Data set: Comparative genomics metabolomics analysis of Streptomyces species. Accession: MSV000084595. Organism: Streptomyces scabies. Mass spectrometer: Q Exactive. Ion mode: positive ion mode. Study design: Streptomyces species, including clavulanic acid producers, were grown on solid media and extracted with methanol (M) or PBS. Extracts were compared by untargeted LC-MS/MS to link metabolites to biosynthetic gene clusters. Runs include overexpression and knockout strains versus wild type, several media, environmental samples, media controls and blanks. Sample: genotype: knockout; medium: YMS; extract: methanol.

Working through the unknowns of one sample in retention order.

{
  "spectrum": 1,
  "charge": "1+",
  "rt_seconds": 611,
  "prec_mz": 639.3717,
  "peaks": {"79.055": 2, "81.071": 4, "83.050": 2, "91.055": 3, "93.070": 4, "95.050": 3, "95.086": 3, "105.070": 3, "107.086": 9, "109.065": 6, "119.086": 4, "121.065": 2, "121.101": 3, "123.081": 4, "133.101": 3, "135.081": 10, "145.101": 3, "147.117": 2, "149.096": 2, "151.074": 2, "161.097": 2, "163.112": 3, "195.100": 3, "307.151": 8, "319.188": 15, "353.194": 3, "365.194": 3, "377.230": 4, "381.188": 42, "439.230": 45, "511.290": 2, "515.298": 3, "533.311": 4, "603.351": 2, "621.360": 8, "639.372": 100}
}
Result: Small ions: 163.112 C11H15O+, 147.117 C11H15+, 145.101 C11H13+, 135.081 C9H11O+, 133.101 C10H13+, 123.081 C8H11O+, 121.101 C9H13+, 121.065 C8H9O+, 119.086 C9H11+, 109.065 C7H9O+, 107.086 C8H11+, 105.070 C8H9+, 95.086 C7H11+, 95.050 C6H7O+, 93.070 C7H9+, 91.055 C7H7+, 79.055 C6H7+.

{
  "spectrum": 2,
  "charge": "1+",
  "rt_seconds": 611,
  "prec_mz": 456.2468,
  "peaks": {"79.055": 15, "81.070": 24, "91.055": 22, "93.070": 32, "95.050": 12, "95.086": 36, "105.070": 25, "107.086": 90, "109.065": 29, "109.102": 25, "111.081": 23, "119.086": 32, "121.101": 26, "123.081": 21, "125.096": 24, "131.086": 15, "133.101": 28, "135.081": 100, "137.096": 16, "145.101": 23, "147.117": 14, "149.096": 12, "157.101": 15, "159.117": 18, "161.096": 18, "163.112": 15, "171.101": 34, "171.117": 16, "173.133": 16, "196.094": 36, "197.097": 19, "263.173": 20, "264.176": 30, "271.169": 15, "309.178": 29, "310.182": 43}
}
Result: Small ions: 173.133 C13H17+, 171.117 C13H15+, 171.101 C9H15O3+, 163.112 C11H15O+, 161.096 C11H13O+, 159.117 C12H15+, 157.101 C12H13+, 149.096 C10H13O+, 147.117 C11H15+, 145.101 C11H13+, 137.096 C9H13O+, 135.081 C9H11O+, 133.101 C10H13+, 131.086 C10H11+, 125.096 C8H13O+, 123.081 C8H11O+, 121.101 C9H13+, 119.086 C9H11+, 111.081 C7H11O+, 109.102 C8H13+, 109.065 C7H9O+, 107.086 C8H11+, 105.070 C8H9+, 95.086 C7H11+, 95.050 C6H7O+, 93.070 C7H9+, 91.055 C7H7+, 81.070 C6H9+, 79.055 C6H7+. Often a marker: 91.055 (benzyl or tropylium); isomers are possible.

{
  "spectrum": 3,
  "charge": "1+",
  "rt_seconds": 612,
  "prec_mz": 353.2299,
  "peaks": {"79.055": [5, "C6H7+"], "81.070": [11, "C6H9+"], "91.055": [5, "C7H7+"], "93.070": [9, "C7H9+"], "95.050": [11, "C6H7O+"], "95.086": [10, "C7H11+"], "97.065": [5, "C6H9O+"], "105.070": [9, "C8H9+"], "107.086": [11, "C8H11+"], "109.102": [8, "C8H13+"], "119.086": [11, "C9H11+"], "121.101": [9, "C9H13+"], "123.081": [14, "C8H11O+"], "125.096": [11, "C8H13O+"], "127.112": [6, "C8H15O+"], "133.101": [7, "C10H13+"], "135.080": [5, "C9H11O+"], "137.096": [6, "C9H13O+"], "143.085": [4, "C11H11+"], "145.101": [6, "C11H13+"], "147.080": [5, "C10H11O+"], "147.117": [5, "C11H15+"], "157.101": [5, "C12H13+"], "161.096": [4, "C11H13O+"], "165.091": [5, "C10H13O2+"], "165.127": [5, "C11H17O+"], "183.102": [20, "C10H15O3+"], "208.087": 13, "226.097": 18, "254.093": 8, "293.093": 4, "299.201": 5, "307.155": 17, "317.209": 6, "335.218": 19, "353.229": [100, "precursor"]}
}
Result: Best ion formula, uncertain: C18H34NaO5+. This spectrum alone may not be enough to confirm it. Confidence 0.74.

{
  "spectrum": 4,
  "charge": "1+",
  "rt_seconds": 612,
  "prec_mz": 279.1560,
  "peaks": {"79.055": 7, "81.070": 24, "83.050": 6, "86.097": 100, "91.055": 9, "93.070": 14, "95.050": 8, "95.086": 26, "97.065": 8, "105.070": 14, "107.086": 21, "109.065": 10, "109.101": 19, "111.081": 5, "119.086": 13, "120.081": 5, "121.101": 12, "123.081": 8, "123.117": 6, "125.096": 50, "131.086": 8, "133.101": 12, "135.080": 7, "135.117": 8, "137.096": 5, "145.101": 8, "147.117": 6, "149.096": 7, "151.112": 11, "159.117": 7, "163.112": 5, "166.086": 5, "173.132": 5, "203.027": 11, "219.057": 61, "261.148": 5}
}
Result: Small ions: 151.112 C10H15O+, 137.096 C9H13O+, 135.117 C10H15+, 125.096 C8H13O+, 123.117 C9H15+, 123.081 C8H11O+, 121.101 C9H13+, 111.081 C7H11O+, 109.101 C8H13+, 109.065 C7H9O+, 107.086 C8H11+, 97.065 C6H9O+, 95.086 C7H11+, 95.050 C6H7O+, 93.070 C7H9+, 86.097 C5H12N+, 83.050 C5H7O+, 81.070 C6H9+, 79.055 C6H7+. Often a marker: 86.097 (leucine or isoleucine immonium); isomers are possible.

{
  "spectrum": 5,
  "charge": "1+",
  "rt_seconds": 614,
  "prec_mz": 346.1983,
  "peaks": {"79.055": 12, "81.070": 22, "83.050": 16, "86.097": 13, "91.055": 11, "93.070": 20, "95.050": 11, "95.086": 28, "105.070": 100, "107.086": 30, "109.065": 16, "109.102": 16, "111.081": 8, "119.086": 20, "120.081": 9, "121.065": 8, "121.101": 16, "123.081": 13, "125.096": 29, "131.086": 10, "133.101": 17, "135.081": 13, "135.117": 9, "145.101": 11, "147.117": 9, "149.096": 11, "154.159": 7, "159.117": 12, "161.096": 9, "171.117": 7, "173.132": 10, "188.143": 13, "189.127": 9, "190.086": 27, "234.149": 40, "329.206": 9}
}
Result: Small ions: 173.132 C13H17+, 161.096 C11H13O+, 159.117 C12H15+, 154.159 C10H20N+, 149.096 C10H13O+, 147.117 C11H15+, 145.101 C11H13+, 135.117 C10H15+, 135.081 C9H11O+, 133.101 C10H13+, 131.086 C10H11+, 125.096 C8H13O+, 123.081 C8H11O+, 121.101 C9H13+, 121.065 C8H9O+, 120.081 C8H10N+, 119.086 C9H11+, 111.081 C7H11O+, 109.102 C8H13+, 109.065 C7H9O+, 107.086 C8H11+, 105.070 C8H9+, 95.086 C7H11+, 95.050 C6H7O+, 93.070 C7H9+, 91.055 C7H7+, 86.097 C5H12N+, 83.050 C5H7O+, 81.070 C6H9+, 79.055 C6H7+.

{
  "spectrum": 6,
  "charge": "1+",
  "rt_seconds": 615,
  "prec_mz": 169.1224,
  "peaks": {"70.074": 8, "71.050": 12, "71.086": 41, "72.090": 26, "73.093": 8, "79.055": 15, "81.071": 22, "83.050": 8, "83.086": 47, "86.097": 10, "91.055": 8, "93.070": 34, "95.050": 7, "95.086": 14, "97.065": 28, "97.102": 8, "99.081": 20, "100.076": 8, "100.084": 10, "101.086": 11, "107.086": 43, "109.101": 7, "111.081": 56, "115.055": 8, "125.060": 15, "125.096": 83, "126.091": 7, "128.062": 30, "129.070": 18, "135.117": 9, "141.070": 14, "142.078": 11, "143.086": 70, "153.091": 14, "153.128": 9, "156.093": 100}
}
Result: Small ions: 153.128 C10H17O+, 135.117 C10H15+, 126.091 C7H12NO+, 125.096 C8H13O+, 125.060 C7H9O2+, 111.081 C7H11O+, 109.101 C8H13+, 107.086 C8H11+, 100.076 C5H10NO+, 99.081 C6H11O+, 97.102 C7H13+, 97.065 C6H9O+, 95.086 C7H11+, 95.050 C6H7O+, 93.070 C7H9+, 83.086 C6H11+, 83.050 C5H7O+, 81.071 C6H9+.

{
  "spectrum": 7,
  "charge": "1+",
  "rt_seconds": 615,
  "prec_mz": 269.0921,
  "peaks": {"86.097": 3, "167.060": 3, "185.071": [26, "C11H9N2O+ loss of C4H4O2"], "206.084": 2, "213.066": 3, "223.087": [100, "C14H11N2O+ loss of CH2O2"], "251.081": [54, "C15H11N2O2+ loss of H2O"], "269.092": [62, "precursor"]}
}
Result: Tentatively 4-oxo-4-(9H-pyrido[3,4-b]indol-1-yl)butanoic acid, O=C(O)CCC(=O)c1nccc2c1[nH]c1ccccc12 (C15H12N2O3, [M+H]+). Confidence 0.54.
Possible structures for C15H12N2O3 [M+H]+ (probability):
  4-oxo-4-(9H-pyrido[3,4-b]indol-1-yl)butanoic acid, O=C(O)CCC(=O)c1nccc2c1[nH]c1ccccc12: 0.54
  other: 0.46

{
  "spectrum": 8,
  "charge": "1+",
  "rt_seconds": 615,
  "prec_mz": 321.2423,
  "peaks": {"71.050": [10, "C4H7O+"], "79.055": [7, "C6H7+"], "81.070": [35, "C6H9+"], "93.070": [22, "C7H9+"], "95.050": [8, "C6H7O+"], "95.086": [17, "C7H11+"], "97.065": [12, "C6H9O+"], "99.081": [14, "C6H11O+"], "105.070": [24, "C8H9+"], "107.086": [28, "C8H11+"], "109.065": [24, "C7H9O+"], "109.101": [19, "C8H13+"], "119.086": [16, "C9H11+"], "121.101": [14, "C9H13+"], "123.081": [11, "C8H11O+"], "123.117": [16, "C9H15+"], "125.096": [27, "C8H13O+"], "127.112": [34, "C8H15O+"], "128.107": 41, "133.101": [33, "C10H13+"], "135.081": [8, "C9H11O+"], "141.091": [20, "C8H13O2+"], "145.101": [15, "C11H13+"], "147.117": [13, "C11H15+"], "151.112": [100, "C10H15O+"], "155.107": [13, "C9H15O2+"], "157.101": [7, "C12H13+"], "159.117": [7, "C12H15+"], "163.112": [12, "C11H15O+"], "165.127": [22, "C11H17O+"], "183.138": [15, "C11H19O2+"], "193.159": [33, "C13H21O+"], "199.148": 15, "217.159": [10, "C15H21O+"], "221.154": [34, "C14H21O2+"], "303.232": [18, "C20H31O2+ loss of H2O"]}
}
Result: C20H33O3+; most likely C20H32O3 as [M+H]+. No structure assigned. Confidence 0.75.

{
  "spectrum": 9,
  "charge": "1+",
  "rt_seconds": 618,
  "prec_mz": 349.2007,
  "peaks": {"71.050": [7, "C4H7O+"], "79.055": [9, "C6H7+"], "81.071": [17, "C6H9+"], "83.086": [7, "C6H11+"], "91.055": [11, "C7H7+"], "93.070": [16, "C7H9+"], "95.050": [9, "C6H7O+"], "95.086": [16, "C7H11+"], "97.065": [7, "C6H9O+"], "105.070": [15, "C8H9+"], "107.086": [19, "C8H11+"], "109.065": [12, "C7H9O+"], "109.102": [10, "C8H13+"], "111.081": [7, "C7H11O+"], "117.070": [6, "C9H9+"], "119.086": [12, "C9H11+"], "121.065": [6, "C8H9O+"], "121.101": [9, "C9H13+"], "123.081": [8, "C8H11O+"], "125.096": [15, "C8H13O+"], "131.086": [8, "C10H11+"], "133.101": [9, "C10H13+"], "135.081": [14, "C9H11O+"], "135.117": [6, "C10H15+"], "142.159": 15, "145.101": [8, "C11H13+"], "159.117": [6, "C12H15+"], "161.096": [6, "C11H13O+"], "163.112": [7, "C11H15O+"], "168.081": 100, "169.088": 7, "170.096": 10, "171.102": [6, "C9H15O3+"], "184.112": 19, "315.192": 8, "333.204": 12}
}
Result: Composition C20H29O5+; not identified further. Another ion of the same compound would help confirm this. Confidence 0.97.

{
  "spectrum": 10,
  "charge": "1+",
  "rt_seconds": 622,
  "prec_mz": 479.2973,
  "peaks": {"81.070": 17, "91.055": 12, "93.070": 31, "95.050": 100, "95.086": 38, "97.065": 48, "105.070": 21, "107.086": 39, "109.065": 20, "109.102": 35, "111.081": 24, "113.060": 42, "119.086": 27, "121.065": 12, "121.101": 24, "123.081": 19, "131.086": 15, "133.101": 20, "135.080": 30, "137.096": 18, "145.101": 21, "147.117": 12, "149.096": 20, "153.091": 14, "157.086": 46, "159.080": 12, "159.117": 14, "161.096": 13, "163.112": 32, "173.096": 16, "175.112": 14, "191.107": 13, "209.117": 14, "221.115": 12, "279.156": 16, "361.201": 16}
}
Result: Ranked ion formulas (unconfirmed): C23H47N2O4S2+, score 0.11. Small ions: 173.096 C12H13O+, 163.112 C11H15O+, 161.096 C11H13O+, 159.117 C12H15+, 159.080 C11H11O+, 157.086 C8H13O3+, 149.096 C10H13O+, 147.117 C11H15+, 145.101 C11H13+, 137.096 C9H13O+, 135.080 C9H11O+, 133.101 C10H13+, 131.086 C10H11+, 123.081 C8H11O+, 121.101 C9H13+, 121.065 C8H9O+, 119.086 C9H11+, 113.060 C6H9O2+, 111.081 C7H11O+, 109.102 C8H13+, 109.065 C7H9O+, 107.086 C8H11+, 105.070 C8H9+, 97.065 C6H9O+, 95.086 C7H11+, 95.050 C6H7O+, 93.070 C7H9+, 91.055 C7H7+, 81.070 C6H9+.

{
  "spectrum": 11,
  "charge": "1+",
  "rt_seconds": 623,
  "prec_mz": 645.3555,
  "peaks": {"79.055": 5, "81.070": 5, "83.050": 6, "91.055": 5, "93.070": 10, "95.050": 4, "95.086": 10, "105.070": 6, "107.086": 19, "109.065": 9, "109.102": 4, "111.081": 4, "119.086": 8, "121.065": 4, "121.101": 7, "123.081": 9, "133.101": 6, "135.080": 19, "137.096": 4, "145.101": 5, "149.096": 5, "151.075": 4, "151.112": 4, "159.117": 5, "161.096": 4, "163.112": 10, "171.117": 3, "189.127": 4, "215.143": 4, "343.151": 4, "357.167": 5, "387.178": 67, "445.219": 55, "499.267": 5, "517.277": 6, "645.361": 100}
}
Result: Small ions: 163.112 C11H15O+, 159.117 C12H15+, 151.112 C10H15O+, 149.096 C10H13O+, 145.101 C11H13+, 137.096 C9H13O+, 135.080 C9H11O+, 133.101 C10H13+, 123.081 C8H11O+, 121.101 C9H13+, 121.065 C8H9O+, 119.086 C9H11+, 111.081 C7H11O+, 109.102 C8H13+, 109.065 C7H9O+, 107.086 C8H11+, 105.070 C8H9+, 95.086 C7H11+, 95.050 C6H7O+, 93.070 C7H9+, 91.055 C7H7+, 83.050 C5H7O+, 81.070 C6H9+, 79.055 C6H7+.

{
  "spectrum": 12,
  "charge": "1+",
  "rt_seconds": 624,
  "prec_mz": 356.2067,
  "peaks": {"72.081": [41, "C4H10N+"], "81.070": [9, "C6H9+"], "86.097": [100, "C5H12N+"], "91.055": [4, "C7H7+"], "93.070": [5, "C7H9+"], "95.086": [11, "C7H11+"], "98.060": [9, "C5H8NO+"], "105.070": [10, "C8H9+"], "107.086": 4, "109.101": 4, "119.086": [15, "C9H11+"], "120.081": [13, "C8H10N+"], "130.123": [12, "C7H16NO+"], "132.102": [38, "C6H14NO2+"], "133.101": [15, "C10H13+"], "143.081": 14, "145.101": [5, "C11H13+"], "157.097": 4, "161.096": [6, "C11H13O+"], "165.055": [7, "C9H9O3+"], "166.058": 8, "169.133": 14, "179.107": 4, "189.091": [16, "C12H13O2+"], "197.128": 100, "207.102": 4, "211.123": 7, "211.144": 25, "217.008": 6, "218.011": 7, "225.124": 11, "239.118": 38, "288.053": 6, "292.190": 10, "310.214": 6, "356.206": [9, "precursor"]}
}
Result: Best ion formula, uncertain: C18H30NO6+. Confidence 0.60.

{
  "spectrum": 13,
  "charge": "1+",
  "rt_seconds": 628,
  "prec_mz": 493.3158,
  "peaks": {"79.055": [7, "C6H7+"], "81.070": [17, "C6H9+"], "83.086": [8, "C6H11+"], "91.055": [8, "C7H7+"], "93.070": [16, "C7H9+"], "95.050": [32, "C6H7O+"], "95.086": [22, "C7H11+"], "96.053": 8, "97.065": [17, "C6H9O+"], "99.081": [32, "C6H11O+"], "105.070": [12, "C8H9+"], "107.086": [21, "C8H11+"], "109.065": [17, "C7H9O+"], "109.102": [15, "C8H13+"], "111.081": [13, "C7H11O+"], "113.060": [16, "C6H9O2+"], "119.086": [15, "C9H11+"], "121.101": [18, "C9H13+"], "123.081": [100, "C8H11O+"], "123.117": [12, "C9H15+"], "125.096": [12, "C8H13O+"], "133.101": [11, "C10H13+"], "135.080": [13, "C9H11O+"], "137.096": [9, "C9H13O+"], "145.101": [9, "C11H13+"], "147.117": [8, "C11H15+"], "149.096": [9, "C10H13O+"], "151.075": [9, "C9H11O2+"], "159.117": [8, "C12H15+"], "161.096": [8, "C11H13O+"], "163.112": [15, "C11H15O+"], "164.116": 7, "171.102": [21, "C9H15O3+"], "172.105": 10, "221.153": [12, "C14H21O2+"], "476.339": 15}
}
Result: C28H45O7+; most likely C28H44O7 as [M+H]+. No structure assigned. Confidence 0.84.

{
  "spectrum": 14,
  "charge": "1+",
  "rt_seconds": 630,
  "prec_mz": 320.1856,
  "peaks": {"81.070": [20, "C6H9+"], "86.097": [45, "C5H12N+"], "91.055": [14, "C7H7+"], "93.070": [17, "C7H9+"], "95.086": [21, "C7H11+"], "97.065": [10, "C6H9O+"], "105.070": [30, "C8H9+"], "106.074": 13, "107.086": [21, "C8H11+"], "109.065": [8, "C7H9O+"], "109.102": [34, "C8H13+"], "119.086": [16, "C9H11+"], "120.081": [58, "C8H10N+"], "121.101": [14, "C9H13+"], "123.081": [8, "C8H11O+"], "123.117": [7, "C9H15+"], "127.112": [31, "C8H15O+"], "128.107": [31, "C7H14NO+"], "133.101": [29, "C10H13+"], "134.105": 19, "135.117": [7, "C10H15+"], "137.096": [10, "C9H13O+"], "145.101": [8, "C11H13+"], "147.117": [12, "C11H15+"], "149.132": [13, "C11H17+"], "151.112": [10, "C10H15O+"], "155.107": [30, "C9H15O2+"], "165.091": [8, "C10H13O2+"], "166.086": [33, "C9H12NO2+"], "175.148": [8, "C13H19+"], "178.123": [18, "C11H16NO+"], "189.091": [58, "C12H13O2+"], "190.096": 100, "207.135": 11, "303.157": 13, "303.231": 12}
}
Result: C18H26NO4+; most likely C18H25NO4 as [M+H]+. No structure assigned. Confidence 0.97.

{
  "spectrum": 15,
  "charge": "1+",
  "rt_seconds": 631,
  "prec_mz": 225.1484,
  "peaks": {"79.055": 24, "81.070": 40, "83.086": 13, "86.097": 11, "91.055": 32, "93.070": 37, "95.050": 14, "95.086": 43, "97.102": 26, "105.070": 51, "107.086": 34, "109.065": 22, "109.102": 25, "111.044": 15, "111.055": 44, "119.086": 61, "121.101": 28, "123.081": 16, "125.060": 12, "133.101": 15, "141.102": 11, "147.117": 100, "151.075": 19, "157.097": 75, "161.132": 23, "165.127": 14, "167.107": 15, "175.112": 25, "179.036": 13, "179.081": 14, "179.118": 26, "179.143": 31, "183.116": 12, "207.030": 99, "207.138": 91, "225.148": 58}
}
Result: Losses from the precursor: H2O to 207.138, CH2O2 to 179.143, C2H4O2 to 165.127, CH2O2 + H2O to 161.132. Small ions: 165.127 C11H17O+, 161.132 C12H17+, 157.097 C7H13N2O2+, 147.117 C11H15+, 133.101 C10H13+, 125.060 C7H9O2+, 123.081 C8H11O+, 121.101 C9H13+, 119.086 C9H11+, 111.044 C6H7O2+, 109.102 C8H13+, 109.065 C7H9O+, 107.086 C8H11+, 105.070 C8H9+, 97.102 C7H13+, 95.086 C7H11+, 95.050 C6H7O+, 93.070 C7H9+, 91.055 C7H7+, 86.097 C5H12N+, 83.086 C6H11+, 81.070 C6H9+, 79.055 C6H7+. Often a marker: 91.055 (benzyl or tropylium); isomers are possible.

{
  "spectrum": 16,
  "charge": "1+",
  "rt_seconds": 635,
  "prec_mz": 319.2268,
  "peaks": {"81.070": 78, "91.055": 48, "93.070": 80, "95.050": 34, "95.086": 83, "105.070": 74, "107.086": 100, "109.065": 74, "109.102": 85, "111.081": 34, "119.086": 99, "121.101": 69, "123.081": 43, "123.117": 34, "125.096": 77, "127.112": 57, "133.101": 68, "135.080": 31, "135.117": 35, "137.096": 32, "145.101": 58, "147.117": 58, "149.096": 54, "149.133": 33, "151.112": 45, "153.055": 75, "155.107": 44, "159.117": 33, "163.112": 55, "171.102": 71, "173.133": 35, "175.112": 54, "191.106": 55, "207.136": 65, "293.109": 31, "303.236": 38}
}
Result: Small ions: 173.133 C13H17+, 171.102 C9H15O3+, 163.112 C11H15O+, 159.117 C12H15+, 155.107 C9H15O2+, 153.055 C8H9O3+, 151.112 C10H15O+, 149.133 C11H17+, 149.096 C10H13O+, 147.117 C11H15+, 145.101 C11H13+, 137.096 C9H13O+, 135.117 C10H15+, 135.080 C9H11O+, 133.101 C10H13+, 127.112 C8H15O+, 125.096 C8H13O+, 123.117 C9H15+, 123.081 C8H11O+, 121.101 C9H13+, 119.086 C9H11+, 111.081 C7H11O+, 109.102 C8H13+, 109.065 C7H9O+, 107.086 C8H11+, 105.070 C8H9+, 95.086 C7H11+, 95.050 C6H7O+, 93.070 C7H9+, 91.055 C7H7+, 81.070 C6H9+. Often a marker: 91.055 (benzyl or tropylium); isomers are possible.
